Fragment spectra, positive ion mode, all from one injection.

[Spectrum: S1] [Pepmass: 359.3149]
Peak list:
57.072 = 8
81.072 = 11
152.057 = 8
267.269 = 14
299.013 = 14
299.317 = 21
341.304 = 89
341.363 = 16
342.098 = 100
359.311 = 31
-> Ion formula probably C21H43O4+. RT 228 s.

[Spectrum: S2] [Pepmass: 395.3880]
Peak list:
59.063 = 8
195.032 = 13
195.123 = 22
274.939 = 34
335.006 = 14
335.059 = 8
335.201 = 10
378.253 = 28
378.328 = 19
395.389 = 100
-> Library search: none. No confident formula. RT 230 s.

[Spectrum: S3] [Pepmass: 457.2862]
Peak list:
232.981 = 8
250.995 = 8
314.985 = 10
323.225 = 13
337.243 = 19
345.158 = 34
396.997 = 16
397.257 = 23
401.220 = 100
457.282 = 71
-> Ion formula probably C28H42O3P+. A better scan would help confirm this. Much of the strong signal is not assigned to this ion. RT 230 s.

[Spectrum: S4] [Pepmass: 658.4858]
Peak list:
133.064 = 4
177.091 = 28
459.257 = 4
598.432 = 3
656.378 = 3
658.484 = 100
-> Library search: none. Candidate ion formulas, none certain: C36H68NO9+ (score 0.36, explains 84%). RT 231 s.

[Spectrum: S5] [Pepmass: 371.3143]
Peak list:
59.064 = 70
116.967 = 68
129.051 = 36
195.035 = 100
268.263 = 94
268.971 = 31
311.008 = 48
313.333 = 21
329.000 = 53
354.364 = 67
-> Ion formula probably C22H43O4+. This spectrum alone may not be enough to confirm it. Much of the strong signal is not assigned to this ion. RT 232 s.

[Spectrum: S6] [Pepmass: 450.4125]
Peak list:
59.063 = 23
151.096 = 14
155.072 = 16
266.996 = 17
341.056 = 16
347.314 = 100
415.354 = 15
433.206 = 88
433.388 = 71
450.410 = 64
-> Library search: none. No confident formula. Neutral losses: NH3 to 433.388. RT 233 s.

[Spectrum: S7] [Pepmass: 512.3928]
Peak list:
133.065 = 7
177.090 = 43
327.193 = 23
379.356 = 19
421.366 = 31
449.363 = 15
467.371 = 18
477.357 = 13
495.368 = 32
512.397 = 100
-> Likely formula C29H50O6 ([M+NH4]+, ion C29H54NO6+). Estimated probability 0.85. RT 236 s.
Annotated peaks: 512.397 precursor; 495.368 C29H51O6+ (loss of NH3); 477.357 C29H49O5+ (loss of H2O + NH3); 467.371 C28H51O5+ (loss of CH3NO); 449.363 C28H49O4+ (loss of CH5NO2); 421.366 C27H49O3+ (loss of C2H5NO3); 379.356 C25H47O2+; 177.090 C11H13O2+; 133.065 C9H9O+

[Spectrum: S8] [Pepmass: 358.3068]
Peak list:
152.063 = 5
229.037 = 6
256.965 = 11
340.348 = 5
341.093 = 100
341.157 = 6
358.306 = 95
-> Composition C22H41NNaO+; not identified further. This ion alone may not settle the call. RT 238 s.

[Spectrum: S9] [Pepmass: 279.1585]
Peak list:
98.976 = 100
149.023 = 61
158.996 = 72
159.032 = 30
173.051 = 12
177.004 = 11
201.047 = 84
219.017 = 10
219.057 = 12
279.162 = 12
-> Ion formula probably C16H23O4+. May be an in-source fragment. Much of the strong signal is not assigned to this ion. RT 250 s.

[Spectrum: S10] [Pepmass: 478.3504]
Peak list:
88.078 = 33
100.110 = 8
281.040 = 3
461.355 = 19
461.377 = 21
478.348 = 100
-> Composition C26H49NNaO5+; not identified further. This ion alone may not settle the call. RT 251 s.

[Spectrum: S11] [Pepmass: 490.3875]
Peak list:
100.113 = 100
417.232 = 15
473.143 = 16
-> Ion formula probably C30H52NO4+. Estimated probability 0.80. RT 251 s.
Annotated peaks: 100.113 C6H14N+

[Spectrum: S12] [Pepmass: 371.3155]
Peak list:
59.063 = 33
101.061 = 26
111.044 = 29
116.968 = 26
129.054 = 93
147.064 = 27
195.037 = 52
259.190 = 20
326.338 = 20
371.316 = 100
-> [M+H]+ of C22H42O4, probably Di(2-ethylhexyl) adipate, CCCCC(CC)COC(=O)CCCCC(=O)OCC(CC)CCCC. RT 258 s.

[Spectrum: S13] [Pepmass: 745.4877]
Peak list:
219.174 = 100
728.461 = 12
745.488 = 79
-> Tentatively CC(C)(C)c1cc(Cn2c(=O)n(Cc3cc(C(C)(C)C)c(O)c(C(C)(C)C)c3)c(=O)n(Cc3cc(C(C)(C)C)c(O)c(C(C)(C)C)c3)c2=O)ccc1O (C44H61N3O6, [M+NH4]+). Class: Benzene and substituted derivatives. Estimated probability 0.67. RT 259 s.
Annotated peaks: 745.488 precursor; 728.461 C44H62N3O6+ (loss of NH3); 219.174 C15H23O+
Structure candidates for C44H61N3O6 [M+NH4]+, most likely first: CC(C)(C)c1cc(Cn2c(=O)n(Cc3cc(C(C)(C)C)c(O)c(C(C)(C)C)c3)c(=O)n(Cc3cc(C(C)(C)C)c(O)c(C(C)(C)C)c3)c2=O)ccc1O 67%; other 33%

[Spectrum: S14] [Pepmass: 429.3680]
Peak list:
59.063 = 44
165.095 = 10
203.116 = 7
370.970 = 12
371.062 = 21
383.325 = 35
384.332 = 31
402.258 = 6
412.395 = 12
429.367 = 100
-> Ion formula probably C24H49N2O4+. This ion alone may not settle the call. RT 260 s.

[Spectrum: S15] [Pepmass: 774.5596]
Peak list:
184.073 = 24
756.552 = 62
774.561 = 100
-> Ion formula probably C42H81NO9P+. Estimated probability 0.52. RT 270 s.
Annotated peaks: 774.561 precursor; 756.552 C42H79NO8P+ (loss of H2O); 184.073 C5H15NO4P+

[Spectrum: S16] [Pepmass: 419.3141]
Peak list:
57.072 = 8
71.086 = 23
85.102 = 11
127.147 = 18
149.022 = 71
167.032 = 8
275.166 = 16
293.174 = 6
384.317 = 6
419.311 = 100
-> [M+H]+ of C26H42O4; probably Diisononyl phthalate, CC(C)CCCCCCOC(=O)c1ccccc1C(=O)OCCCCCCC(C)C or a near isomer. Class: Benzene and substituted derivatives. Estimated probability 0.73. RT 272 s.
Annotated peaks: 419.311 precursor; 293.174 C17H25O4+; 275.166 C17H23O3+; 149.022 C8H5O3+; 127.147 C9H19+; 85.102 C6H13+; 71.086 C5H11+
Structure candidates for C26H42O4 [M+H]+, most likely first: Diisononyl phthalate, CC(C)CCCCCCOC(=O)c1ccccc1C(=O)OCCCCCCC(C)C 73%; Bis(3,5,5-trimethylhexyl) phthalate, CC(CCOC(=O)c1ccccc1C(=O)OCCC(C)CC(C)(C)C)CC(C)(C)C 8%; other 19%

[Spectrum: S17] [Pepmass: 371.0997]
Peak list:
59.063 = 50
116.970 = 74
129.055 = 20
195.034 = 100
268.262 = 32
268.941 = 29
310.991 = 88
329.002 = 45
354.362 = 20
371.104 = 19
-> Reads as siloxane background ion. A better scan would help confirm this. Estimated probability 0.93. RT 274 s.

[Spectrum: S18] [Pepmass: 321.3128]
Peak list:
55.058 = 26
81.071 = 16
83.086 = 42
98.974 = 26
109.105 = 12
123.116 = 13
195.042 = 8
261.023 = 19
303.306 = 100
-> Likely formula C22H40O ([M+H]+, ion C22H41O+). Estimated probability 0.70. RT 278 s.
Annotated peaks: 303.306 C22H39+ (loss of H2O); 123.116 C9H15+; 83.086 C6H11+; 81.071 C6H9+

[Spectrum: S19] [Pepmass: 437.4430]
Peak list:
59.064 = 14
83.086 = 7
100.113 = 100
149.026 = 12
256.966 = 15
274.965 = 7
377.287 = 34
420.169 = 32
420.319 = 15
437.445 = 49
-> Likely formula C28H56N2O ([M+H]+, ion C28H57N2O+). RT 279 s.

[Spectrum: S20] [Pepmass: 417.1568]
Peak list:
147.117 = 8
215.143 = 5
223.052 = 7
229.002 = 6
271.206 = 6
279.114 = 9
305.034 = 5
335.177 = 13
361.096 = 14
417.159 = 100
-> [M+H]+ of C19H30O6P2, probably CC(C)(C)c1ccc(OP2OCC3(COP(O)OC3)CO2)c(C(C)(C)C)c1. Class: Benzene and substituted derivatives. Estimated probability 0.79. RT 281 s.
Annotated peaks: 417.159 precursor; 361.096 C15H23O6P2+ (loss of C4H8); 335.177 C19H28O3P+ (loss of H3O3P); 305.034 C11H15O6P2+; 229.002 C5H11O6P2+ (piece *OP1OCC2(COP(O)OC2)CO1); 223.052 C11H12O3P+; 215.143 C15H19O+; 147.117 C11H15+
Structure candidates for C19H30O6P2 [M+H]+, most likely first: CC(C)(C)c1ccc(OP2OCC3(COP(O)OC3)CO2)c(C(C)(C)C)c1 79%; other 21%

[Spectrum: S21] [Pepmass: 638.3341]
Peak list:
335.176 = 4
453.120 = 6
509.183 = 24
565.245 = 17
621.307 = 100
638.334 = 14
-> Ion formula probably C33H54NO7P2+. Estimated probability 0.59. RT 283 s.
Annotated peaks: 638.334 precursor; 621.307 C33H51O7P2+ (loss of NH3); 565.245 C29H43O7P2+ (loss of C4H11N); 509.183 C25H35O7P2+; 453.120 C21H27O7P2+
Structure candidates for C33H50O7P2 [M+NH4]+, most likely first: CC(C)(C)c1ccc(OP2OCC3(CO2)COP(=O)(Oc2ccc(C(C)(C)C)cc2C(C)(C)C)OC3)c(C(C)(C)C)c1 39%; other 61%

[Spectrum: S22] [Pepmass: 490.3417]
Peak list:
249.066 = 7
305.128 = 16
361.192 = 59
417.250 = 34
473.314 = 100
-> Ion formula probably C29H49NO3P+. Class: Benzene and substituted derivatives. Estimated probability 0.78. RT 286 s.
Annotated peaks: 473.314 C29H46O3P+ (loss of NH3); 361.192 C21H30O3P+; 305.128 C17H22O3P+; 249.066 C13H14O3P+
Structure candidates for C29H45O3P [M+NH4]+, most likely first: bis(2,4-ditert-butylphenyl) methyl phosphite, COP(Oc1ccc(C(C)(C)C)cc1C(C)(C)C)Oc1ccc(C(C)(C)C)cc1C(C)(C)C 30%; CC(C)(C)c1ccc(OP(C)(=O)Oc2ccc(C(C)(C)C)cc2C(C)(C)C)c(C(C)(C)C)c1 11%; other 59%

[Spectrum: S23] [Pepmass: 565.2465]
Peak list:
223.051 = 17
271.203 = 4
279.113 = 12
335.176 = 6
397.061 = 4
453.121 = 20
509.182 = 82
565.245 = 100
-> Ion formula probably C29H43O7P2+. Estimated probability 0.58. RT 288 s.
Annotated peaks: 565.245 precursor; 509.182 C25H35O7P2+ (loss of C4H8); 453.121 C21H27O7P2+; 397.061 C17H19O7P2+; 223.051 C11H12O3P+

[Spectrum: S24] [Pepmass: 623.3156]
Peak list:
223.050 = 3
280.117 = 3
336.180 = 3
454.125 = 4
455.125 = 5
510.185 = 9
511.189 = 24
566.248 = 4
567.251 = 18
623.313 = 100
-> Ion formula probably C33H51O7P2+. The selected precursor is its M+2 isotope peak. RT 288 s.

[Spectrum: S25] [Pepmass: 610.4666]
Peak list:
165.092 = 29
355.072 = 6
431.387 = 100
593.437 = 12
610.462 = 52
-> [M+NH4]+ of C35H60O7; a weak lead is Cc1c(C)c2c(c(C)c1OC1OC(CO)C(O)C(O)C1O)CCC(C)(CCCC(C)CCCC(C)CCCC(C)C)O2 or something close to it. Class: Prenol lipids. Estimated probability 0.68. RT 304 s.
Annotated peaks: 610.462 precursor; 593.437 C35H61O7+ (loss of NH3); 431.387 C29H51O2+; 165.092 C10H13O2+
Structure candidates for C35H60O7 [M+NH4]+, most likely first: Cc1c(C)c2c(c(C)c1OC1OC(CO)C(O)C(O)C1O)CCC(C)(CCCC(C)CCCC(C)CCCC(C)C)O2 68%; Cc1c(C)c2c(c(C)c1OC1OC(C(O)CO)C(O)C1O)CCC(C)(CCCC(C)CCCC(C)CCCC(C)C)O2 5%; other 27%

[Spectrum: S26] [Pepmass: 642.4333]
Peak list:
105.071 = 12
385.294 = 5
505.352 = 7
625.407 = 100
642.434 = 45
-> Ion formula probably C38H60NO7+. Estimated probability 0.51. RT 304 s.
Annotated peaks: 642.434 precursor; 625.407 C38H57O7+ (loss of NH3); 505.352 C30H49O6+; 385.294 C22H41O5+; 105.071 C8H9+
Structure candidates for C38H56O7 [M+NH4]+, most likely first: CCCCCCCCCCCCCCCC(=O)OCC(O)C1OC(c2ccc(C)cc2)OC2COC(c3ccc(C)cc3)OC21 (in silico) 10%; other 90%

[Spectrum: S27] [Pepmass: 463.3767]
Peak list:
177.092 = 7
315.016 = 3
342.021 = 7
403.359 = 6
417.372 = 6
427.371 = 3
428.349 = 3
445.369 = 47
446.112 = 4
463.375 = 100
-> Likely formula C29H50O4 ([M+H]+, ion C29H51O4+). Estimated probability 0.73. RT 308 s.
Annotated peaks: 463.375 precursor; 445.369 C29H49O3+ (loss of H2O); 417.372 C28H49O2+ (loss of CH2O2); 403.359 C27H47O2+ (loss of C2H4O2); 177.092 C11H13O2+
Structure candidates for C29H50O4 [M+H]+, most likely first: Alpha-Tocospiro A, CC(=O)C1(O)C(C)=C(C)C(=O)C12CCC(C)(CCCC(C)CCCC(C)CCCC(C)C)O2 21%; CC(=O)C12OC(C)(CCCC(C)CCCC(C)CCCC(C)C)CCC1(O)C(=O)C(C)=C2C 16%; CC1=C(C)C(=O)C2(CCC(C)(O)CCCC(C)CCCC(C)CCCC(C)C)OC2(C)C1=O 9%; CCCCCCCCCCCCCCCCC(C)(O)CCC12OC1(C)C(=O)C(C)=C(C)C2=O 4%; other 50%

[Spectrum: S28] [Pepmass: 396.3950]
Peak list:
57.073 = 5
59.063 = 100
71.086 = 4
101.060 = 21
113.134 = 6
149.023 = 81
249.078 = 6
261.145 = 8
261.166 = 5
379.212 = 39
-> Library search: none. No confident formula. Small ions: 113.134 C8H17+, 101.060 C5H9O2+. RT 309 s.

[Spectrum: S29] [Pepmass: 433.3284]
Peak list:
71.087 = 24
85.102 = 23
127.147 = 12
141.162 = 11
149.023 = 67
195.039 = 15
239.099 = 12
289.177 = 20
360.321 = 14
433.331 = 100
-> Likely formula C27H44O4 ([M+H]+, ion C27H45O4+). A better scan would help confirm this. Estimated probability 0.75. RT 309 s.
Annotated peaks: 433.331 precursor; 149.023 C8H5O3+; 141.162 C10H21+; 127.147 C9H19+; 85.102 C6H13+

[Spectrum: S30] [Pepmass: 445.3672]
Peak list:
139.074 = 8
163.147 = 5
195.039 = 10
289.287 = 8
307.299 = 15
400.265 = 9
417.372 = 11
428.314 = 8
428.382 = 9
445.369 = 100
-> Ion formula probably C29H49O3+. RT 309 s.

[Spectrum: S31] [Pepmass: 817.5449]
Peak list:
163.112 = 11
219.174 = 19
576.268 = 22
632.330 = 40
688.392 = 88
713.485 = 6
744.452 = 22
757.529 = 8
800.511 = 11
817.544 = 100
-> Ion formula probably C48H73N4O7+. A better scan would help confirm this. Estimated probability 0.64. RT 313 s.
Annotated peaks: 817.544 precursor; 757.529 C46H69N4O5+ (loss of C2H4O2); 744.452 C44H62N3O7+ (loss of C4H11N); 688.392 C40H54N3O7+; 632.330 C36H46N3O7+; 576.268 C32H38N3O7+; 219.174 C15H23O+; 163.112 C11H15O+

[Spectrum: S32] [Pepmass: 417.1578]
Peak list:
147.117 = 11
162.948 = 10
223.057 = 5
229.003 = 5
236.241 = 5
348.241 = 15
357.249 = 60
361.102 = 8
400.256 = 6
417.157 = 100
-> Ion formula probably C19H31O6P2+. RT 313 s.

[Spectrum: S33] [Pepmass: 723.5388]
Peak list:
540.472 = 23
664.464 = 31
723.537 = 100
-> Tentatively the lipid SM 34:2;O2 (C39H77N2O6P, [M+Na]+). Estimated probability 0.56. RT 323 s.
Annotated peaks: 723.537 precursor; 664.464 C36H68NNaO6P+ (loss of C3H9N)

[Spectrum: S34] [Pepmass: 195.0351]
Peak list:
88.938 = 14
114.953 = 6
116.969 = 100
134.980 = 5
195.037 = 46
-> Reads as inorganic or metal-containing ion. Estimated probability 0.80. RT 323 s.

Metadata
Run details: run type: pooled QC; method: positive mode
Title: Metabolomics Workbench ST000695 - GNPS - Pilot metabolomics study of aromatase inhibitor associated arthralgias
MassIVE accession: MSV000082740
